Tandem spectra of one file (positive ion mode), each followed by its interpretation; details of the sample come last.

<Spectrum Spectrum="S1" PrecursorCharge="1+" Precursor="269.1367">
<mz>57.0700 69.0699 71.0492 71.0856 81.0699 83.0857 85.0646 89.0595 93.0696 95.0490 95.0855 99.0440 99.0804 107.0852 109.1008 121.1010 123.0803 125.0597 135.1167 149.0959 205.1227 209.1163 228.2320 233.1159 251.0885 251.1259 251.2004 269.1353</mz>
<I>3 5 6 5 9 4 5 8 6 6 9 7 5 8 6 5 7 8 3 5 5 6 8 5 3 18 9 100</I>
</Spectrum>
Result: Precursor loses H2O to 251.1259, 2 H2O to 233.1159, C2H4O2 to 209.1163, C6H10O5 to 107.0852. Small ions: 149.0959 C10H13O+, 135.1167 C10H15+, 125.0597 C7H9O2+, 123.0803 C8H11O+, 121.1010 C9H13+, 109.1008 C8H13+, 107.0852 C8H11+, 99.0804 C6H11O+, 99.0440 C5H7O2+, 95.0855 C7H11+, 95.0490 C6H7O+, 93.0696 C7H9+, 89.0595 C4H9O2+, 85.0646 C5H9O+, 83.0857 C6H11+, 81.0699 C6H9+, 71.0856 C5H11+, 71.0492 C4H7O+, 69.0699 C5H9+, 57.0700 C4H9+. Possible markers: 89.0595 (polyethylene glycol unit). Formula: undetermined. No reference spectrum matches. RT 1.5 min.

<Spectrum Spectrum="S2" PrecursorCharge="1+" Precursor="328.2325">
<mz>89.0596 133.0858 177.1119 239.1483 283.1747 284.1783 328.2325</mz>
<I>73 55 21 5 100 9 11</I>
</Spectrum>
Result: [M+NH4]+ of C14H30O7; best candidate, uncertain: CCOCCOCCOCCOCCOCCOCCO. Class: Organooxygen compounds. RT 1.4 min.
Peak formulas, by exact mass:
  328.2325 C14H34NO7+ precursor
  283.1747 C12H27O7+ (C2H7N lost)
  239.1483 C10H23O6+ (C4H11NO lost)
  177.1119 C8H17O4+ (C6H17NO3 lost)
  133.0858 C6H13O3+ (C8H21NO4 lost)
  89.0596 C4H9O2+
Chance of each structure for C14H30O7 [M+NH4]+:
  CCOCCOCCOCCOCCOCCOCCO: 0.63
  other: 0.37

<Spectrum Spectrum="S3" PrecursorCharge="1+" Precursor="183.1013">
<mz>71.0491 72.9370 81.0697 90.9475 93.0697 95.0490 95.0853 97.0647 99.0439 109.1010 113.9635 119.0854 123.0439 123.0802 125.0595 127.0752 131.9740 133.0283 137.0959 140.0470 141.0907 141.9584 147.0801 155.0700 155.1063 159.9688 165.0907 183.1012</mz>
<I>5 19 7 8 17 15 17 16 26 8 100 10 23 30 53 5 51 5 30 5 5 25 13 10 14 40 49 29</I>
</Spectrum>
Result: C10H15O3+; most likely C10H14O3 as [M+H]+. No structure assigned. RT 1.3 min.
Peak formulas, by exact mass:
  183.1012 C10H15O3+ precursor
  165.0907 C10H13O2+ (H2O lost)
  155.1063 C9H15O2+ (CO lost)
  155.0700 C8H11O3+ (C2H4 lost)
  147.0801 C10H11O+ (2 H2O lost)
  141.0907 C8H13O2+ (C2H2O lost)
  137.0959 C9H13O+ (CH2O2 lost)
  127.0752 C7H11O2+ (C3H4O lost)
  125.0595 C7H9O2+ (C3H6O lost)
  123.0802 C8H11O+ (C2H4O2 lost)
  123.0439 C7H7O2+ (C3H8O lost)
  119.0854 C9H11+ (CH2O2 + H2O lost)
  109.1010 C8H13+ (C2H2O3 lost)
  99.0439 C5H7O2+ (C5H8O lost)
  97.0647 C6H9O+ (C4H6O2 lost)
  95.0853 C7H11+ (C3H4O3 lost)
  95.0490 C6H7O+ (C4H8O2 lost)
  93.0697 C7H9+ (C3H6O3 lost)
  81.0697 C6H9+ (C4H6O3 lost)
  71.0491 C4H7O+ (C6H8O2 lost)

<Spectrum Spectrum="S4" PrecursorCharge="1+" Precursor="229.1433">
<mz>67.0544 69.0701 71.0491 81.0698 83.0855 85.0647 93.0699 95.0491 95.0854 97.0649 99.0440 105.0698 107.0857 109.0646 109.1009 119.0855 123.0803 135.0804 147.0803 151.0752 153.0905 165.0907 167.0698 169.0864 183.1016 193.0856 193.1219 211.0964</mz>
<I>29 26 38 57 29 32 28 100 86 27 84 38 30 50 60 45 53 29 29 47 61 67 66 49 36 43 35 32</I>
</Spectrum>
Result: Precursor loses 2 H2O to 193.1219, C2H6O to 183.1016, C6H10O4 to 83.0855. Candidate ion formulas, none certain: C12H21O4+ (score 0.66, explains 87%). If right, neutral C12H20O4, [M+H]+. Assuming C12H21O4+: main product ions: 193.1219 C12H17O2+, 183.1016 C10H15O3+, 169.0864 C9H13O3+, 167.0698 C9H11O3+, 165.0907 C10H13O2+, 153.0905 C9H13O2+, 151.0752 C9H11O2+, 147.0803 C10H11O+, 135.0804 C9H11O+, 123.0803 C8H11O+, 119.0855 C9H11+, 109.1009 C8H13+, 109.0646 C7H9O+, 107.0857 C8H11+, 105.0698 C8H9+, 99.0440 C5H7O2+, 97.0649 C6H9O+, 95.0854 C7H11+, 95.0491 C6H7O+, 93.0699 C7H9+, 85.0647 C5H9O+, 83.0855 C6H11+, 81.0698 C6H9+, 71.0491 C4H7O+, 69.0701 C5H9+, 67.0544 C5H7+. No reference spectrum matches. RT 1.5 min.

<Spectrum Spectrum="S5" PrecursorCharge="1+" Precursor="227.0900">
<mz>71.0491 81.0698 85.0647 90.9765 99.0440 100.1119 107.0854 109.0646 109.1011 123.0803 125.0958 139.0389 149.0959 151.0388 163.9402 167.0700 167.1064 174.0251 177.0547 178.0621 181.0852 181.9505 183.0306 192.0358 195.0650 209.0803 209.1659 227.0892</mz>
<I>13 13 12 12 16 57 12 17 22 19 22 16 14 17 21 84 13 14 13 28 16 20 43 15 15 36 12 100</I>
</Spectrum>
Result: Precursor loses H2O to 209.0803, CH4O to 195.0650, CH2O2 to 181.0852, C2H4O2 to 167.0700. Small ions: 149.0959 C10H13O+, 139.0389 C7H7O3+, 125.0958 C8H13O+, 123.0803 C8H11O+, 109.1011 C8H13+, 109.0646 C7H9O+, 107.0854 C8H11+, 99.0440 C5H7O2+, 85.0647 C5H9O+, 81.0698 C6H9+, 71.0491 C4H7O+. Formula: undetermined. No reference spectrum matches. RT 1.3 min.

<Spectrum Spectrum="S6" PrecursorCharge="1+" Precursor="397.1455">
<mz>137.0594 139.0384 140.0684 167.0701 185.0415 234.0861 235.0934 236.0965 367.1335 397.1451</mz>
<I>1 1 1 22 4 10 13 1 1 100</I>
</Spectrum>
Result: Tentatively Dihydrosyringin, COc1cc(CCCO)cc(OC)c1OC1OC(CO)C(O)C(O)C1O or a related isomer (C17H26O9, [M+Na]+). RT 1.5 min.
Peak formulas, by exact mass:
  397.1451 C17H26NaO9+ precursor
  235.0934 C11H16NaO4+ (C6H10O5 lost)
  234.0861 C11H15NaO4+•
  185.0415 C6H10NaO5+
  167.0701 C9H11O3+
  139.0384 C7H7O3+
  137.0594 C8H9O2+
Chance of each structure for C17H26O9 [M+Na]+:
  Dihydrosyringin, COc1cc(CCCO)cc(OC)c1OC1OC(CO)C(O)C(O)C1O: 0.41
  other: 0.59

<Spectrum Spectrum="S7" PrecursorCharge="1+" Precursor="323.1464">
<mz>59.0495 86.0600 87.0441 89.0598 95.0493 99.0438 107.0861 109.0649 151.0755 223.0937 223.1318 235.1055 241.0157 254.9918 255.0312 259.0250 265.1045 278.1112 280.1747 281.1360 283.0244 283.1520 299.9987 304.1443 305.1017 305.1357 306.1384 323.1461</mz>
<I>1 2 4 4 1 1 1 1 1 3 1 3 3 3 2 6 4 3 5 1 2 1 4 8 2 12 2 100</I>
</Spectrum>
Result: Tentative composition C15H24NaO6+. RT 1.5 min.

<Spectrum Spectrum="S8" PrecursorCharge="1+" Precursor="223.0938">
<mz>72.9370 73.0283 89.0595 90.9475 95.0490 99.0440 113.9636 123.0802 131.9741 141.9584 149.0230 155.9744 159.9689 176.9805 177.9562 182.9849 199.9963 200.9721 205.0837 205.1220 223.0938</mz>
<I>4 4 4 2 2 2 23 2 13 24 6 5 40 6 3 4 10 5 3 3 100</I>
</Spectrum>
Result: Tentative composition C10H16NaO4+. Another ion of the same compound would help confirm this. Much of the strong signal is not assigned to this ion. RT 1.5 min.

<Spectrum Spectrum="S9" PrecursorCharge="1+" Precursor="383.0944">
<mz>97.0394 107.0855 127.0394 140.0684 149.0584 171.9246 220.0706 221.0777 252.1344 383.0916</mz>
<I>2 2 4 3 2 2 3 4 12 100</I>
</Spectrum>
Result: Small ions: 107.0855 C8H11+, 97.0394 C4H5N2O+. Formula: undetermined. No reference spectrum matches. RT 1.4 min.

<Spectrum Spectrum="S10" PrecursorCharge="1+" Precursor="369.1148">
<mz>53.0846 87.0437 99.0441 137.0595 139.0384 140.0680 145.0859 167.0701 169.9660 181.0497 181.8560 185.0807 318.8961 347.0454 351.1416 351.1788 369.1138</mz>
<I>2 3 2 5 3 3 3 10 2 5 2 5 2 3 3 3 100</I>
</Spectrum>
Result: Tentative composition C15H22NaO9+. This scan alone may not settle the call. RT 1.4 min.
Peak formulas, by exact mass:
  369.1138 C15H22NaO9+ precursor
  185.0807 C9H13O4+ (C6H9NaO5 lost)
  181.0497 C9H9O4+ (C6H13NaO5 lost)
  167.0701 C9H11O3+
  145.0859 C7H13O3+
  139.0384 C7H7O3+
  137.0595 C8H9O2+
  99.0441 C5H7O2+
  87.0437 C4H7O2+
Chance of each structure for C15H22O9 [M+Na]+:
  Deutzioside, CC1=COC(OC2OC(CO)C(O)C(O)C2O)C2C3OC3C(O)C12: 0.14
  other: 0.86

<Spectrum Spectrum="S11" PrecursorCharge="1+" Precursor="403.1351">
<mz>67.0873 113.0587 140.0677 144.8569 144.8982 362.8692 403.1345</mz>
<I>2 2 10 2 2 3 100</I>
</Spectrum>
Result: Tentative composition C19H24NaO8+. This scan alone may not settle the call. RT 1.6 min.

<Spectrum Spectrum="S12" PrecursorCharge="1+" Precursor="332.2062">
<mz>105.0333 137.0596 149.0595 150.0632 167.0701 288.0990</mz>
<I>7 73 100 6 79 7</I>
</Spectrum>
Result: C16H30NO6+; most likely C16H26O6 as [M+NH4]+. No structure assigned. This scan alone may not settle the call. RT 1.4 min.
Peak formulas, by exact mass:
  167.0701 C9H11O3+ (C7H19NO3 lost)
  149.0595 C9H9O2+ (C7H21NO4 lost)
  137.0596 C8H9O2+ (C8H21NO4 lost)
  105.0333 C7H5O+

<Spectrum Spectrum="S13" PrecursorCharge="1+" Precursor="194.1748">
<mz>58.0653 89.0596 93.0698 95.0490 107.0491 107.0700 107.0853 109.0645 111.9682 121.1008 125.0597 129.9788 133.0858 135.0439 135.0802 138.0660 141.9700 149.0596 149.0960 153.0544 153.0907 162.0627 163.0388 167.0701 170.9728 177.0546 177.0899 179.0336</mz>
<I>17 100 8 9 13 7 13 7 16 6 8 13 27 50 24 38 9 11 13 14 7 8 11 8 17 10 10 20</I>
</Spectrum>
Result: Small ions: 107.0700 C4H11O3+. Formula: undetermined. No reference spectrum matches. RT 1.5 min.

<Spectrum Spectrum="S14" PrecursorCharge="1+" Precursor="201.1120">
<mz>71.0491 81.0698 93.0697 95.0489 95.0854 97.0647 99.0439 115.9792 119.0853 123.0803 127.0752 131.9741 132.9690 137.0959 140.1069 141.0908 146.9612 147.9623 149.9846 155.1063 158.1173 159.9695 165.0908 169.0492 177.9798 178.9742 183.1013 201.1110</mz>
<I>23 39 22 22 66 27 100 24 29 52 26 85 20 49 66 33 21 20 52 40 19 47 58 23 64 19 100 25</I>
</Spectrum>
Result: Tentative composition C10H17O4+. This scan alone may not settle the call. RT 1.4 min.
Peak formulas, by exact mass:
  201.1110 C10H17O4+ precursor
  183.1013 C10H15O3+ (H2O lost)
  165.0908 C10H13O2+ (2 H2O lost)
  155.1063 C9H15O2+ (CH2O2 lost)
  141.0908 C8H13O2+ (C2H4O2 lost)
  137.0959 C9H13O+ (CH2O2 + H2O lost)
  127.0752 C7H11O2+ (C3H6O2 lost)
  123.0803 C8H11O+ (C2H6O3 lost)
  119.0853 C9H11+ (CH6O4 lost)
  99.0439 C5H7O2+ (C5H10O2 lost)
  97.0647 C6H9O+ (C4H8O3 lost)
  95.0854 C7H11+ (C3H6O4 lost)
  95.0489 C6H7O+ (C4H10O3 lost)
  93.0697 C7H9+ (C3H8O4 lost)
  81.0698 C6H9+ (C4H8O4 lost)
  71.0491 C4H7O+ (C6H10O3 lost)

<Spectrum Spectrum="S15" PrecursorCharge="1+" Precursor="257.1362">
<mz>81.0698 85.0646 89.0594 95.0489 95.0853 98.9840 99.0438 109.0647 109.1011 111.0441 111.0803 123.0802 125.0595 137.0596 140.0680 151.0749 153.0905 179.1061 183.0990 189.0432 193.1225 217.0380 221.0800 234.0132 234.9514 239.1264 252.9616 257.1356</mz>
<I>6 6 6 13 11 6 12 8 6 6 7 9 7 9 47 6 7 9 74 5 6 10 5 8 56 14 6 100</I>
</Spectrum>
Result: Precursor loses H2O to 239.1264. Small ions: 123.0802 C8H11O+, 99.0438 C5H7O2+, 95.0853 C7H11+, 95.0489 C6H7O+, 89.0594 C4H9O2+, 85.0646 C5H9O+, 81.0698 C6H9+. Formula: undetermined. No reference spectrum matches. RT 1.4 min.

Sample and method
Source given for the study: built environment
Instrument: Q Exactive
Material: metal surface swab
Setting: office building
Extract: 50% ethanol
Surface location: WomensRestroom_DoorHandle
Method: C18 positive ESI Q Exactive Plus
Data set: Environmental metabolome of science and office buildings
Keywords: built environment
